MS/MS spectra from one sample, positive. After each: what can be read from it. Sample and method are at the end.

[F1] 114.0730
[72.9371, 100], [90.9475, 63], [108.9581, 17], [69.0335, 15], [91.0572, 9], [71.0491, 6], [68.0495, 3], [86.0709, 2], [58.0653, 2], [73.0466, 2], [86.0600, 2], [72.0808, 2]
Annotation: No formula scored well. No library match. Elutes at 123 s.

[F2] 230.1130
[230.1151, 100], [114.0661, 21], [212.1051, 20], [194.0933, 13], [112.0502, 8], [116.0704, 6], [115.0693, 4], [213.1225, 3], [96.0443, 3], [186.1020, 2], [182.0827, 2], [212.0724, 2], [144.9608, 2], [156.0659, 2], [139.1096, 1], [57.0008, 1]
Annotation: Losses from the precursor: 2 H2O to 194.0933. Small ions: 116.0704 C5H10NO2+, 114.0661 C4H8N3O+, 112.0502 C4H6N3O+, 96.0443 C5H6NO+. No formula scored well. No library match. Elutes at 117 s.

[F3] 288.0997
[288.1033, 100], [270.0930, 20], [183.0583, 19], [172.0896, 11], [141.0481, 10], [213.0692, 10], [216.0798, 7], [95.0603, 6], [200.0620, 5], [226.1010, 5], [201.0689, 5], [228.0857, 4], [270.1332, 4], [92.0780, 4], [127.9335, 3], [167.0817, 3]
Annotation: Small ions: 167.0817 C8H11N2O2+, 95.0603 C5H7N2+. No formula scored well. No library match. Elutes at 121 s.

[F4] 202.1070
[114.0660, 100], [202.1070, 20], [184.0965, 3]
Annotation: The ion is C9H16NO4+. A better scan would help confirm this. Elutes at 120 s.

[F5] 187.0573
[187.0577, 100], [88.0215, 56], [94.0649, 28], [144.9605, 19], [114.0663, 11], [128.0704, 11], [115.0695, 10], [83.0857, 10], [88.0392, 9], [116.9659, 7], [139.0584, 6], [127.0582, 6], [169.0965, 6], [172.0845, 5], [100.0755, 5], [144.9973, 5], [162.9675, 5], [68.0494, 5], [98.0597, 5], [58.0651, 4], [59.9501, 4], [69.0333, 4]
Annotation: The ion is C6H12NaO5+. This ion alone may not settle the call. Elutes at 127 s.

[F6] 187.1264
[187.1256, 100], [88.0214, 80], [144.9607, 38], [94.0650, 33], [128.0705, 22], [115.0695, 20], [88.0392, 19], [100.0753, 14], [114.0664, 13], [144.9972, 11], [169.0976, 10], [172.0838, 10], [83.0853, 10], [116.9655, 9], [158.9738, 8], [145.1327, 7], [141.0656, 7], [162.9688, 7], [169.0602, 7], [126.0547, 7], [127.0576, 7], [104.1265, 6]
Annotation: Small ions: 83.0853 C6H11+. No formula scored well. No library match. Elutes at 127 s.

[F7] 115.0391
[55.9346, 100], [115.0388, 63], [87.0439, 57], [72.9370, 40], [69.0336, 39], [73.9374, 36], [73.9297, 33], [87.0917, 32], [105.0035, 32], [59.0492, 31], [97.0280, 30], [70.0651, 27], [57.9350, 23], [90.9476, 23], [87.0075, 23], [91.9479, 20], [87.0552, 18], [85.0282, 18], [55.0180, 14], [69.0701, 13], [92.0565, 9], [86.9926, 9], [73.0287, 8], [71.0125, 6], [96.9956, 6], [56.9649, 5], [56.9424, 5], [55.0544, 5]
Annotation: Losses from the precursor: H2O to 97.0280, CO to 87.0439, C2H4 to 87.0075, CH2O2 to 69.0336. Small ions: 97.0280 C5H5O2+, 87.0439 C4H7O2+, 87.0075 C3H3O3+, 85.0282 C4H5O2+, 73.0287 C3H5O2+, 71.0125 C3H3O2+, 69.0336 C4H5O+, 59.0492 C3H7O+, 55.0180 C3H3O+. No formula scored well. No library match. Elutes at 121 s.

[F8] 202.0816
[114.0661, 100] (C4H8N3O+), [202.0821, 16] (precursor), [184.0967, 3]
Annotation: C7H12N3O4+; most likely C7H11N3O4 as [M+H]+. No structure assigned. (p = 0.77). Elutes at 126 s.

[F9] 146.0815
[87.0439, 100] (C4H7O2+), [60.0810, 63] (C3H10N+)
Annotation: C6H12NO3+; most likely C6H11NO3 as [M+H]+. No structure assigned. (p = 0.87). Elutes at 116 s.

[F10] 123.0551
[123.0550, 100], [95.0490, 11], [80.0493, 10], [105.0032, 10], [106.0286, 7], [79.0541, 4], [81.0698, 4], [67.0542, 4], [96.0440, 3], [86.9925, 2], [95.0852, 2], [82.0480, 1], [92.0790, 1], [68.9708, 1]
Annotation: The ion is C6H7N2O+. A better scan would help confirm this. Elutes at 125 s.

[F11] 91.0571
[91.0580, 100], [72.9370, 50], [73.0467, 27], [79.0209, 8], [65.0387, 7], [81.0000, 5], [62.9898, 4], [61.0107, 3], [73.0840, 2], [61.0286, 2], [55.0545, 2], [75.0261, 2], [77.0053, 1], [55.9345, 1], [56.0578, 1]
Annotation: Losses from the precursor: H2O to 73.0467. No formula scored well. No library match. Elutes at 117 s.

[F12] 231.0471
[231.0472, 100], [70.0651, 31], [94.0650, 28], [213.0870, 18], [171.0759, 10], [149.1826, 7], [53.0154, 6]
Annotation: No formula scored well. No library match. Elutes at 121 s.

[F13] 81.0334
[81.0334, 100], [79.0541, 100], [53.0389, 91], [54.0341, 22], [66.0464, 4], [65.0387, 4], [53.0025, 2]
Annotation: The ion is C5H5O+. Elutes at 114 s.

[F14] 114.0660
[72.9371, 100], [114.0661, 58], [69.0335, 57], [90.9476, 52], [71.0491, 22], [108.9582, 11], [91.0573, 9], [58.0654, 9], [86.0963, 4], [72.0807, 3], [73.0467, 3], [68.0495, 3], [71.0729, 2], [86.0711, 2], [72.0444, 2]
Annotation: C4H8N3O+; most likely C4H7N3O as [M+H]+. No structure assigned. Elutes at 119 s.

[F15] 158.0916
[114.0660, 100] (C4H8N3O+), [112.0756, 43], [158.0940, 32] (precursor), [140.0703, 8], [84.0807, 8] (C5H10N+), [111.9682, 7], [55.9346, 6], [88.0757, 6] (C4H10NO+), [98.0599, 4], [130.0860, 3], [125.0026, 3], [90.9476, 3], [86.0599, 3], [70.0653, 3], [94.0650, 2], [131.9498, 2], [129.9782, 2], [70.9418, 2], [149.9613, 2]
Annotation: Ion formula probably C6H12N3O2+. (p = 0.57). Elutes at 128 s.

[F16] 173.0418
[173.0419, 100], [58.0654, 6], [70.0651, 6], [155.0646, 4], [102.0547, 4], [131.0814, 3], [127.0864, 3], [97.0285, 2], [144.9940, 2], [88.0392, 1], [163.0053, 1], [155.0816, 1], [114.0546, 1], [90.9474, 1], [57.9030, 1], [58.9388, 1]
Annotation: No formula scored well. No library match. Elutes at 113 s.

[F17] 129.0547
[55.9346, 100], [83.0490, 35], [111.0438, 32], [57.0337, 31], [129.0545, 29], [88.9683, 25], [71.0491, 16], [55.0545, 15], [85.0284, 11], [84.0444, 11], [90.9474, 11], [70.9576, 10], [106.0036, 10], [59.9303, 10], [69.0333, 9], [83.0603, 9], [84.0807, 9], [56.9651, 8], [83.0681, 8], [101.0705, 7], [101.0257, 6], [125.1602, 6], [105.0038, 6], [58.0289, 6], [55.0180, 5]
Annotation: Ion formula probably C6H9O3+. Elutes at 115 s.

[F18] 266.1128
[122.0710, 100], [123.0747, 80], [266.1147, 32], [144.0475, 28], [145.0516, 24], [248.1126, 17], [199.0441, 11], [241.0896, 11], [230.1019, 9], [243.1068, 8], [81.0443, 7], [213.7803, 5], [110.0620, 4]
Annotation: Ion formula probably C12H16N3O4+. The call may need more than this one scan. Elutes at 127 s.

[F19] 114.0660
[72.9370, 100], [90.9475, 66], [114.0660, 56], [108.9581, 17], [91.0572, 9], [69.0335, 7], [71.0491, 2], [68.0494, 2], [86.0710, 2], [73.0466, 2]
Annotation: The ion is C4H8N3O+. A better scan would help confirm this. Some main peaks are unassigned, so the spectrum may be mixed. Elutes at 126 s.

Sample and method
Organism or sample type: Homo sapiens
Extract: lyophilized
Method: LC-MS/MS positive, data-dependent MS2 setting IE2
Material: stool
Treatment: omnivore diet
Data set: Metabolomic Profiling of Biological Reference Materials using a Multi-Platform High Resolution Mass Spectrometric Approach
Keywords: Metabolomics, Biofluid
